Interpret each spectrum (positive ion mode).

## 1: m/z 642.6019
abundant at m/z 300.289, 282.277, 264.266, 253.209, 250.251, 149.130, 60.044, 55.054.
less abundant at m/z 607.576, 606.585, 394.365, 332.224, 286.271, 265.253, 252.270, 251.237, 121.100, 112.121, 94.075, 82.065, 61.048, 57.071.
Ion formula probably C39H80NO5+. RT 824 s.

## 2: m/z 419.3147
abundant at m/z 149.023 [C8H5O3+], 121.027, 57.069 [C4H9+].
less abundant at m/z 108.056, 58.073.
low abundance at m/z 220.135, 93.034 [C6H5O+].
[M+H]+ of C26H42O4; a weak lead is Diisononyl phthalate, CC(C)CCCCCCOC(=O)c1ccccc1C(=O)OCCCCCCC(C)C or something close to it. Class: Benzene and substituted derivatives. RT 823 s.
Candidates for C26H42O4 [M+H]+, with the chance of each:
- Diisononyl phthalate, CC(C)CCCCCCOC(=O)c1ccccc1C(=O)OCCCCCCC(C)C: 0.58
- CC(C)CCCCCCCOC(=O)c1ccccc1C(=O)OCCCCCC(C)C: 0.06
- Dinonyl phthalate, CCCCCCCCCOC(=O)c1ccccc1C(=O)OCCCCCCCCC: 0.05
- Bis(3,5,5-trimethylhexyl) phthalate, CC(CCOC(=O)c1ccccc1C(=O)OCCC(C)CC(C)(C)C)CC(C)(C)C: 0.05
- CC(C)CCCCCCCCOC(=O)c1ccccc1C(=O)OCCCCC(C)C: 0.04
- something else: 0.22

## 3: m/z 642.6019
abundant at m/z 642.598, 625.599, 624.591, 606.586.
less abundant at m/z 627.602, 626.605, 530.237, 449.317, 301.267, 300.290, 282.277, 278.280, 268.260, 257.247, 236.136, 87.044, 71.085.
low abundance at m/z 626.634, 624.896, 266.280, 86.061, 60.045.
Probably Cer 39:0;O4, C39H79NO5, as [M+H]+. RT 824 s.

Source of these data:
Organism or sample type: Tunicata
Instrument: 6545 Q-TOF LC/MS
Preparation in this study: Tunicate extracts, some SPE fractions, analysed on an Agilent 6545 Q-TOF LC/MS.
Material: tunicate
Method: Agilent 6545 Q-TOF LC/MS
Study: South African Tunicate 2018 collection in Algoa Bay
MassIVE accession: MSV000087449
